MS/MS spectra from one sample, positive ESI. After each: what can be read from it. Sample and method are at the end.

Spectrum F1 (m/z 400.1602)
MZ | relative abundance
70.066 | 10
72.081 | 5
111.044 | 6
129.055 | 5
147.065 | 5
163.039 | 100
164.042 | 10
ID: Ion C18H26NO9+, likely [M+NH4]+ of C18H22O9; structure open. Observed at 2.1 min.
Candidates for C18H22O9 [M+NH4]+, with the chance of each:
Ethyl chlorogenate, CCOC(=O)C1(O)CC(O)C(O)C(OC(=O)C=Cc2ccc(O)c(O)c2)C1, p=10%
CC1(C)OCC(C(CC(O)C(=O)O)OC(=O)C=Cc2ccc(O)c(O)c2)O1, p=4%
Ethyl 4-O-caffeoylquinate, CCOC(=O)C1(O)CC(O)C(OC(=O)C=Cc2ccc(O)c(O)c2)C(O)C1, p=4%
other, p=82%
Peaks:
111.044 C6H7O2+
129.055 C6H9O3+
147.065 C6H11O4+
163.039 C9H7O3+

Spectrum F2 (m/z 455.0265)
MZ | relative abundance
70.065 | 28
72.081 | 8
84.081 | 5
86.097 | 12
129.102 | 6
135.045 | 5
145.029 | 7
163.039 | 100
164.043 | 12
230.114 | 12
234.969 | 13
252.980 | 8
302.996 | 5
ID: Fragments with one fitting formula: 129.102 C6H13N2O+, 86.097 C5H12N+, 72.081 C4H10N+, 70.065 C4H8N+. Commonly read as 70.065 (proline immonium), though other structures fit. Formula: undetermined. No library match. Observed at 2.1 min.

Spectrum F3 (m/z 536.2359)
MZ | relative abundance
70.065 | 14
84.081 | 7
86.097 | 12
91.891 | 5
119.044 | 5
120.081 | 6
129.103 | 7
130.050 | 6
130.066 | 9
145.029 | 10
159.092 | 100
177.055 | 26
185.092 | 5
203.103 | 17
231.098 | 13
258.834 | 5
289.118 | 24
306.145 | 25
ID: Best ion formula, uncertain: C24H34N5O9+. Observed at 2.2 min.
Peaks:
70.065 C4H8N+
84.081 C5H10N+
86.097 C5H12N+
120.081 C8H10N+
129.103 C6H13N2O+
130.050 C5H8NO3+
130.066 C9H8N+
145.029 C9H5O2+
159.092 C10H11N2+
177.055 C10H9O3+
185.092 C8H13N2O3+
203.103 C8H15N2O4+
231.098 C9H15N2O5+
289.118 C15H17N2O4+
306.145 C15H20N3O4+

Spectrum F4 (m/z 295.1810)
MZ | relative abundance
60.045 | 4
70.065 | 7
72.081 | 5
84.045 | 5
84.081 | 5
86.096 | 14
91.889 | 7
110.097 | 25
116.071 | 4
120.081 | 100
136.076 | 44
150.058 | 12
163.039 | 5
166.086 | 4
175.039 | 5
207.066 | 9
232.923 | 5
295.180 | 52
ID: Ion C19H23N2O+, likely [M+H]+ of C19H22N2O; structure open. Observed at 2.2 min.
Peaks:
60.045 C2H6NO+
70.065 C4H8N+
72.081 C4H10N+
84.045 C4H6NO+
84.081 C5H10N+
86.096 C5H12N+
110.097 C7H12N+
120.081 C8H10N+
136.076 C8H10NO+
295.180 C19H23N2O+ precursor

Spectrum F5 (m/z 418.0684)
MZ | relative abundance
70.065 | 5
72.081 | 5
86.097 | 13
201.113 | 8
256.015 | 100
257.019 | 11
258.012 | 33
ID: Losses from the precursor: C6H10O5 to 256.015. Fragments with one fitting formula: 86.097 C5H12N+, 72.081 C4H10N+, 70.065 C4H8N+. Formula: undetermined. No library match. Observed at 2.2 min.

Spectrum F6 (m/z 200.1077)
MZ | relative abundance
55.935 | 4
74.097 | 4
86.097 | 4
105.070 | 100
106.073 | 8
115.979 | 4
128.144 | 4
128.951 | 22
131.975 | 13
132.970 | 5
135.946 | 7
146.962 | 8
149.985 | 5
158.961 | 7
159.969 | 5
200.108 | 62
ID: Best ion formula, uncertain: C13H14NO+. Observed at 2.2 min.
Peaks:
105.070 C8H9+ loss of C5H5NO
200.108 C13H14NO+ precursor

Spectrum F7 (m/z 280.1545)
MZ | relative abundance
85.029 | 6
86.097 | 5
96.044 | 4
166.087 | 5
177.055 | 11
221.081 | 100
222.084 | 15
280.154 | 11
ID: Ion C15H22NO4+, likely [M]+ of C15H22NO4; structure open. Observed at 2.3 min.
Candidates, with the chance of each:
Feruloylcholine, COc1cc(C=CC(=O)OCC[N+](C)(C)C)ccc1O as [M]+, p=6%
Phenylacetyl-carnitine, C[N+](C)(C)CC(CC(=O)[O-])OC(=O)Cc1ccccc1 as [M+H]+, p=5%
other, p=89%
Peaks:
85.029 C4H5O2+
86.097 C5H12N+
96.044 C5H6NO+
166.087 C9H12NO2+
177.055 C10H9O3+
221.081 C12H13O4+ loss of C3H9N
280.154 C15H22NO4+ precursor

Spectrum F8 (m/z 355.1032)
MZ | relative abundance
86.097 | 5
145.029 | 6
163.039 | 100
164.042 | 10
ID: Best ion formula, uncertain: C16H19O9+. This ion alone may not settle the call. Observed at 2.3 min.
Peaks:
145.029 C9H5O2+
163.039 C9H7O3+

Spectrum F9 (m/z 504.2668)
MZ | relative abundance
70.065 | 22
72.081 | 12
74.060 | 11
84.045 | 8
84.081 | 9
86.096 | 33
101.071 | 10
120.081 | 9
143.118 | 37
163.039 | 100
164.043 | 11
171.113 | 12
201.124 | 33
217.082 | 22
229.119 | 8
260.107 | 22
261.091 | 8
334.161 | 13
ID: Best ion formula, uncertain: C21H38N5O9+. Observed at 2.4 min.
Peaks:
70.065 C4H8N+
72.081 C4H10N+
74.060 C3H8NO+
84.045 C4H6NO+
84.081 C5H10N+
86.096 C5H12N+
101.071 C4H9N2O+
120.081 C8H10N+
143.118 C7H15N2O+
163.039 C9H7O3+
171.113 C8H15N2O2+
201.124 C9H17N2O3+
217.082 C8H13N2O5+
229.119 C10H17N2O4+
261.091 C18H13O2+
334.161 C13H24N3O7+

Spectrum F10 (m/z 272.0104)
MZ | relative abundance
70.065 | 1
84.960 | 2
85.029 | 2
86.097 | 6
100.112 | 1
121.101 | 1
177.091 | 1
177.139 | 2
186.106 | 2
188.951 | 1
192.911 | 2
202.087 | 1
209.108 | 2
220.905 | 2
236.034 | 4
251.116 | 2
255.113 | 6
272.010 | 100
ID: Losses from the precursor: HCl to 236.034. Fragments with one fitting formula: 70.065 C4H8N+. Commonly read as 70.065 (proline immonium), though other structures fit. Formula: undetermined. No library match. Observed at 2.4 min.

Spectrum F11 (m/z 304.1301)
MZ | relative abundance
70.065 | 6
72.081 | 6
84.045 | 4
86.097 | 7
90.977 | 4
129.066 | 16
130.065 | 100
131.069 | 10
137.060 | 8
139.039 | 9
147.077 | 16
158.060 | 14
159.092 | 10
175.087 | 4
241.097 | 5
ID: [M+H]+ of C15H17N3O4; best candidate, uncertain: indol-3-ylacetylglutamine, NC(=O)CCC(NC(=O)Cc1c[nH]c2ccccc12)C(=O)O. Observed at 2.4 min.
Candidates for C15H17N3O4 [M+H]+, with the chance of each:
indol-3-ylacetylglutamine, NC(=O)CCC(NC(=O)Cc1c[nH]c2ccccc12)C(=O)O, p=61%
NC(=O)CCC(NC(=O)Cc1cc2ccccc2[nH]1)C(=O)O, p=5%
other, p=34%
Peaks:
70.065 C4H8N+
72.081 C4H10N+
84.045 C4H6NO+
86.097 C5H12N+
129.066 C5H9N2O2+
130.065 C9H8N+
137.060 C8H9O2+
139.039 C7H7O3+
147.077 C5H11N2O3+
158.060 C10H8NO+
159.092 C10H11N2+
175.087 C10H11N2O+
241.097 C14H13N2O2+ loss of CH5NO2

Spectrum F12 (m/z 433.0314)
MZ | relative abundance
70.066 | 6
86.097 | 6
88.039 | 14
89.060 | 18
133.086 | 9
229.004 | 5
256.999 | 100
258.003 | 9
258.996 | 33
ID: Losses from the precursor: C6H8O6 to 256.999. Fragments with one fitting formula: 133.086 C6H13O3+, 89.060 C4H9O2+, 88.039 C3H6NO2+, 86.097 C5H12N+, 70.066 C4H8N+. Commonly read as 89.060 (polyethylene glycol unit), though other structures fit. Ranked ion formulas (unconfirmed): C13H15N4O9P2+ (83% of fragment height). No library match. Observed at 2.5 min.

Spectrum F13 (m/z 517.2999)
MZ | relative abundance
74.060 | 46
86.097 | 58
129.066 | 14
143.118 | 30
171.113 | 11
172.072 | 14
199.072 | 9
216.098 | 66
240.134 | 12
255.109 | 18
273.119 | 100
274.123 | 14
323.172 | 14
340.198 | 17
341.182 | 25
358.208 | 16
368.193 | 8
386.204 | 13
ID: Best ion formula, uncertain: C22H41N6O8+. This ion alone may not settle the call. Observed at 2.5 min.
Peaks:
74.060 C3H8NO+
86.097 C5H12N+
129.066 C5H9N2O2+
143.118 C7H15N2O+
171.113 C8H15N2O2+
172.072 C6H10N3O3+
199.072 C8H11N2O4+
216.098 C8H14N3O4+
240.134 C11H18N3O3+
273.119 C10H17N4O5+
341.182 C15H25N4O5+
358.208 C15H28N5O5+
368.193 C16H26N5O5+
386.204 C16H28N5O6+

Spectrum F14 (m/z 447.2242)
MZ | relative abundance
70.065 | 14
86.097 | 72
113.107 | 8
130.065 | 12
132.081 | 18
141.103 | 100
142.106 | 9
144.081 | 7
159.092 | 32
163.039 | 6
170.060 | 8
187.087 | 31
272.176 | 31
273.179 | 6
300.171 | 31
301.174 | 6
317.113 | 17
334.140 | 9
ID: [M+H]+ of C22H30N4O6; a weak lead is CCC(C)C(N)C(=O)NC(Cc1c[nH]c2ccccc12)C(=O)NC(CCC(=O)O)C(=O)O or something close to it. Observed at 2.5 min.
Candidates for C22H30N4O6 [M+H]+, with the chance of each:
CCC(C)C(N)C(=O)NC(Cc1c[nH]c2ccccc12)C(=O)NC(CCC(=O)O)C(=O)O, p=32%
CC(C)CC(N)C(=O)NC(Cc1c[nH]c2ccccc12)C(=O)NC(CCC(=O)O)C(=O)O, p=5%
other, p=63%
Peaks:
70.065 C4H8N+
86.097 C5H12N+
113.107 C6H13N2+
130.065 C9H8N+
132.081 C9H10N+
141.103 C7H13N2O+
144.081 C10H10N+
159.092 C10H11N2+
163.039 C9H7O3+
170.060 C11H8NO+
187.087 C11H11N2O+
272.176 C16H22N3O+
300.171 C17H22N3O2+
317.113 C16H17N2O5+
334.140 C16H20N3O5+

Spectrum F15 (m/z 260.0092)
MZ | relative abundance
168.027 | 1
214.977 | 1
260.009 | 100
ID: Likely inorganic or metal-containing ion. This scan alone may not settle the call. Observed at 2.6 min.

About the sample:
Sample origin: Homo sapiens
Acquired on: Q Exactive
Preparation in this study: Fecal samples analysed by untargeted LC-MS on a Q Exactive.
Material: feces
Clinical group: inflammatory bowel disease
Title: IBD Stool Samples Metabolomics
Keywords: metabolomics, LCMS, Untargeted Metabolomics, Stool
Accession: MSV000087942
